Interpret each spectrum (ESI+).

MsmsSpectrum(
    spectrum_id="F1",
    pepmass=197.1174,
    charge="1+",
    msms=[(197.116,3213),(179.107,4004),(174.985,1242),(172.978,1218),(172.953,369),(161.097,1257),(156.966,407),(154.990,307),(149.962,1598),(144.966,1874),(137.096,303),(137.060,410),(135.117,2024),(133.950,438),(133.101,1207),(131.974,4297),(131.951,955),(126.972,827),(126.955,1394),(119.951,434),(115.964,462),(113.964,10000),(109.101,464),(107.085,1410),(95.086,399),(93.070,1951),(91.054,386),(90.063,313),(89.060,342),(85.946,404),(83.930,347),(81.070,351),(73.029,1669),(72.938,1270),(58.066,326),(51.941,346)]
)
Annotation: The ion is C11H17O3+. Some main peaks are unassigned, so the spectrum may be mixed. RT = 2.3 min

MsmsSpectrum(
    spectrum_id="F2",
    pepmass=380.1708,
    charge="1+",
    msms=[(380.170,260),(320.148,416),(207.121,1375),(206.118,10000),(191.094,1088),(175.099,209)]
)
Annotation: Ion C19H26NO7+, likely [M+H]+ of C19H25NO7; structure open. RT = 2.3 min.
Fragment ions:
191.094 C11H13NO2+•
206.118 C12H16NO2+
320.148 C17H22NO5+ (loss of C2H4O2)
380.170 C19H26NO7+ precursor

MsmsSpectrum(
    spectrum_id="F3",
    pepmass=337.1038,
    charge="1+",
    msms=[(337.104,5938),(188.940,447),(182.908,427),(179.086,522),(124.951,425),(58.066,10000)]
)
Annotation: Formula candidates: C16H21N2O2S2+ (77% of fragment height); C15H17N2O7+ (66% of fragment height). Fragments with one fitting formula: 58.066 C3H8N+. RT = 2.3 min

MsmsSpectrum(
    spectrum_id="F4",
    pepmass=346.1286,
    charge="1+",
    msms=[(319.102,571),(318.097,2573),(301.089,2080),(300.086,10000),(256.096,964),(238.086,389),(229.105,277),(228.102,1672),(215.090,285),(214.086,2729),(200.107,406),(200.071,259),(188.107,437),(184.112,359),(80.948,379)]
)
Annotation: Ion C18H20NO6+, likely [M+H]+ of C18H19NO6; structure open. This scan alone may not settle the call. RT = 2.3 min.
Fragment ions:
188.107 C12H14NO+
200.107 C13H14NO+
214.086 C13H12NO2+
228.102 C14H14NO2+
256.096 C15H14NO3+ (loss of C3H6O3)
300.086 C16H14NO5+ (loss of C2H6O)
318.097 C16H16NO6+ (loss of C2H4)

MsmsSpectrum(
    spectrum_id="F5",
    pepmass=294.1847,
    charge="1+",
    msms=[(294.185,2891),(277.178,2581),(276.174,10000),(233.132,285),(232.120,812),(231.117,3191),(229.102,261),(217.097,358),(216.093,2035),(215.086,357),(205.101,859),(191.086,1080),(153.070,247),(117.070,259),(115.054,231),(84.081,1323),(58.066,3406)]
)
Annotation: [M+H]+ of C20H23NO, probably E-10-Hydroxyamitriptyline, CN(C)CCC=C1c2ccccc2CC(O)c2ccccc21. RT = 2.3 min.
Fragment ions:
58.066 C3H8N+ dimethyliminium
84.081 C5H10N+
191.086 C15H11+
205.101 C16H13+ (loss of C4H11NO)
216.093 C17H12+•
231.117 C18H15+ (loss of C2H9NO)
276.174 C20H22N+ (loss of H2O)
294.185 C20H24NO+ precursor
Structure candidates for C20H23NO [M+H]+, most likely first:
E-10-Hydroxyamitriptyline, CN(C)CCC=C1c2ccccc2CC(O)c2ccccc21, p=73%
CN(C)CCCC1(O)c2ccccc2C=Cc2ccccc21, p=5%
not listed, p=22%

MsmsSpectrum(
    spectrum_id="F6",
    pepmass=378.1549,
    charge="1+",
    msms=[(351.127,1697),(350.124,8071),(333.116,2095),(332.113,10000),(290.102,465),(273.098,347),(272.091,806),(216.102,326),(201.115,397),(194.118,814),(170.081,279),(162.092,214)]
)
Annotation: Tentative composition C19H24NO7+. RT = 2.3 min.
Fragment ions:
194.118 C11H16NO2+
272.091 C15H14NO4+
290.102 C15H16NO5+ (loss of C4H8O2)
332.113 C17H18NO6+ (loss of C2H6O)
350.124 C17H20NO7+ (loss of C2H4)

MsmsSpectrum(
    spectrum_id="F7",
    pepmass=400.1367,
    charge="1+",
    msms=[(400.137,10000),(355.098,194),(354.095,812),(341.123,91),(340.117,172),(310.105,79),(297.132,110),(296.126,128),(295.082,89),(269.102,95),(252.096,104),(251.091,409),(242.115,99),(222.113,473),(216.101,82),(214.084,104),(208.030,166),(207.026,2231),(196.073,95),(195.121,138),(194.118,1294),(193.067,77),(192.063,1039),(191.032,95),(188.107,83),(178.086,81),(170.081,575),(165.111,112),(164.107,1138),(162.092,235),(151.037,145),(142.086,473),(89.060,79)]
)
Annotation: Tentative composition C19H23NNaO7+. This ion alone may not settle the call. RT = 2.3 min.
Fragment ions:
142.086 C7H12NO2+
151.037 C6H8NaO3+
162.092 C10H12NO+
164.107 C10H14NO+
170.081 C8H12NO3+
191.032 C8H8NaO4+
192.063 C8H11NNaO3+
194.118 C11H16NO2+
196.073 C11H11NNaO+
207.026 C8H8NaO5+
214.084 C11H13NNaO2+
222.113 C12H16NO3+
242.115 C13H17NNaO2+
251.091 C13H15O5+
269.102 C13H17O6+
295.082 C14H15O7+
296.126 C16H19NNaO3+
340.117 C17H19NNaO5+ (loss of C2H4O2)
354.095 C17H17NNaO6+ (loss of C2H6O)
400.137 C19H23NNaO7+ precursor

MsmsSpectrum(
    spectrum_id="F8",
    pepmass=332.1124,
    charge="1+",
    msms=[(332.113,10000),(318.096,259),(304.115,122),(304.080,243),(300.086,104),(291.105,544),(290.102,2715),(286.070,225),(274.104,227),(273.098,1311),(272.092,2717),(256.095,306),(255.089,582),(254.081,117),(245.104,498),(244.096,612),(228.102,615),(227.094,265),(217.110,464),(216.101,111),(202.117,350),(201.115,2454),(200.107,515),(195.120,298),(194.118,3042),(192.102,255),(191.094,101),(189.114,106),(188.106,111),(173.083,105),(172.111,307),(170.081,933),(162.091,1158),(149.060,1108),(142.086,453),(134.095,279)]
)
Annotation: Tentative composition C17H18NO6+. RT = 2.3 min.
Fragment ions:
134.095 C9H12N+
142.086 C7H12NO2+
149.060 C9H9O2+
162.091 C10H12NO+
170.081 C8H12NO3+
172.111 C12H14N+
192.102 C11H14NO2+
200.107 C13H14NO+
201.115 C13H15NO+•
217.110 C13H15NO2+•
228.102 C14H14NO2+
244.096 C14H14NO3+ (loss of C3H4O3)
245.104 C14H15NO3+•
255.089 C15H13NO3+•
272.092 C15H14NO4+ (loss of C2H4O2)
286.070 C15H12NO5+ (loss of C2H6O)
290.102 C15H16NO5+ (loss of C2H2O)
304.080 C15H14NO6+ (loss of C2H4)
318.096 C16H16NO6+ (loss of CH2)
332.113 C17H18NO6+ precursor

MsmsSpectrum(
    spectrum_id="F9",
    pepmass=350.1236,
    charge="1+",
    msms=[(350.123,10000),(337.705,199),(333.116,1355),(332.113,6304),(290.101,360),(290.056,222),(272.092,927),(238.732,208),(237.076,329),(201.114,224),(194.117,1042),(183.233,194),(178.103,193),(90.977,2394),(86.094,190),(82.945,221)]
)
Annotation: Tentative composition C17H20NO7+. This ion alone may not settle the call. RT = 2.3 min.
Fragment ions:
194.117 C11H16NO2+
237.076 C12H13O5+
272.092 C15H14NO4+ (loss of C2H6O3)
290.101 C15H16NO5+ (loss of C2H4O2)
332.113 C17H18NO6+ (loss of H2O)
350.123 C17H20NO7+ precursor

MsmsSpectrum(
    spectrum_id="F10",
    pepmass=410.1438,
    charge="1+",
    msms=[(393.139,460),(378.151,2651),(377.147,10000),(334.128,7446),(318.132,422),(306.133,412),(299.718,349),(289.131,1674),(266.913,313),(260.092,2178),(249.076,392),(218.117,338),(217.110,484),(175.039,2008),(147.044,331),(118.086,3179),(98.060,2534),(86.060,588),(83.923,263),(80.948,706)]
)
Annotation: Formula candidates: C19H24NO9+ (79% of fragment height); C23H24NO4S+ (86% of fragment height). Fragments with one fitting formula: 118.086 C5H12NO2+, 86.060 C4H8NO+. RT = 2.4 min

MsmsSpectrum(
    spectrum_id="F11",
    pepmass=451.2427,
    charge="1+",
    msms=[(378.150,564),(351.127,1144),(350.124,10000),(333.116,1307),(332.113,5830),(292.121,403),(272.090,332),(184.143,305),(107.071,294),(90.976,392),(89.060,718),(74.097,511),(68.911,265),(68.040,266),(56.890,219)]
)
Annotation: Fragments with one fitting formula: 89.060 C4H9O2+, 74.097 C4H12N+. RT = 2.4 min

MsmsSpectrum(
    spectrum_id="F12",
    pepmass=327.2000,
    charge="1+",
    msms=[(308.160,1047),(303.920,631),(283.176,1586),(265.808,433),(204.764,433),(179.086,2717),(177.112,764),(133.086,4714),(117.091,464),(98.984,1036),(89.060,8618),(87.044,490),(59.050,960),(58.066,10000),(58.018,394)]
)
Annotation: Tentative composition C14H31O8+. This scan alone may not settle the call. RT = 2.4 min.
Fragment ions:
59.050 C3H7O+
87.044 C4H7O2+
89.060 C4H9O2+
117.091 C6H13O2+
133.086 C6H13O3+
177.112 C8H17O4+
283.176 C12H27O7+ (loss of C2H4O)

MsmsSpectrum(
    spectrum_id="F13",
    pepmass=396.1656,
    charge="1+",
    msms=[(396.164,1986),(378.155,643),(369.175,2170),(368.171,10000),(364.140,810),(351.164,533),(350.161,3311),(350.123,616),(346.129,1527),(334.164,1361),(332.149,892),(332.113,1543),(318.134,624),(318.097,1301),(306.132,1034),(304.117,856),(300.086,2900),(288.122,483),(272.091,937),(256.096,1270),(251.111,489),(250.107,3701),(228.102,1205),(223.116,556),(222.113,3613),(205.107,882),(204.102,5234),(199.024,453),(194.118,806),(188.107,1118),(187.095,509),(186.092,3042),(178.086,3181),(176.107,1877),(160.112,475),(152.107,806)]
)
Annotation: Ion C19H26NO8+, likely [M+H]+ of C19H25NO8; structure open. RT = 2.4 min.
Fragment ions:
152.107 C9H14NO+
160.112 C11H14N+
176.107 C11H14NO+
178.086 C10H12NO2+
186.092 C12H12NO+
188.107 C12H14NO+
194.118 C11H16NO2+
199.024 C8H7O6+
204.102 C12H14NO2+
222.113 C12H16NO3+
228.102 C14H14NO2+
250.107 C13H16NO4+
288.122 C16H18NO4+
300.086 C16H14NO5+ (loss of C3H12O3)
304.117 C16H18NO5+ (loss of C3H8O3)
306.132 C16H20NO5+ (loss of C3H6O3)
318.097 C16H16NO6+ (loss of C3H10O2)
318.134 C17H20NO5+ (loss of C2H6O3)
332.113 C17H18NO6+ (loss of C2H8O2)
332.149 C18H22NO5+ (loss of CH2O2 + H2O)
334.164 C18H24NO5+ (loss of CH2O3)
346.129 C18H20NO6+ (loss of CH6O2)
350.123 C17H20NO7+ (loss of C2H6O)
350.161 C18H24NO6+ (loss of CH2O2)
364.140 C18H22NO7+ (loss of CH4O)
368.171 C18H26NO7+ (loss of CO)
378.155 C19H24NO7+ (loss of H2O)
396.164 C19H26NO8+ precursor

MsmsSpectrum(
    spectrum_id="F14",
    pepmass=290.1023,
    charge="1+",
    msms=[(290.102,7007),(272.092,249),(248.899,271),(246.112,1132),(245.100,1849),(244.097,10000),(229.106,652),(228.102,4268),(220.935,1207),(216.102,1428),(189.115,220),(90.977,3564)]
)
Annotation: Losses from the precursor: CO2 to 246.112, CH2O2 to 244.097, C2H2O3 to 216.102. RT = 2.4 min

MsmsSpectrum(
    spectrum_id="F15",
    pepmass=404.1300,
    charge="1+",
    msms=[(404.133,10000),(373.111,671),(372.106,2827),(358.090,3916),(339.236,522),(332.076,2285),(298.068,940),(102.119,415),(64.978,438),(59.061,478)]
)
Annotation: Formula candidates: C15H22N3O10+ (79% of fragment height). Losses from the precursor: CH4O to 372.106. Fragments with one fitting formula: 59.061 C2H7N2+. RT = 2.4 min

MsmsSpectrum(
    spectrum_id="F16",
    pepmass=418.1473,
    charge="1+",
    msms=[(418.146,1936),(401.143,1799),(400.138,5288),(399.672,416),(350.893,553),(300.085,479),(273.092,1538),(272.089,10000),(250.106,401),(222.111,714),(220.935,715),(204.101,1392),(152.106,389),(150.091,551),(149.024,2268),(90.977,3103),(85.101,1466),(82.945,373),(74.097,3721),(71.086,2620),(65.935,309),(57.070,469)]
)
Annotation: Formula candidates: C16H24N3O10+ (81% of fragment height). Losses from the precursor: H2O to 400.138, C6H10O4 to 272.089. Fragments with one fitting formula: 85.101 C6H13+, 74.097 C4H12N+, 71.086 C5H11+. RT = 2.4 min

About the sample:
Organism or sample type: Homo sapiens
Mass spectrometer: Q Exactive
Method: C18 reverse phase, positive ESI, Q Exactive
Run type: standard
Extract: ethanol-water (9:1)
MassIVE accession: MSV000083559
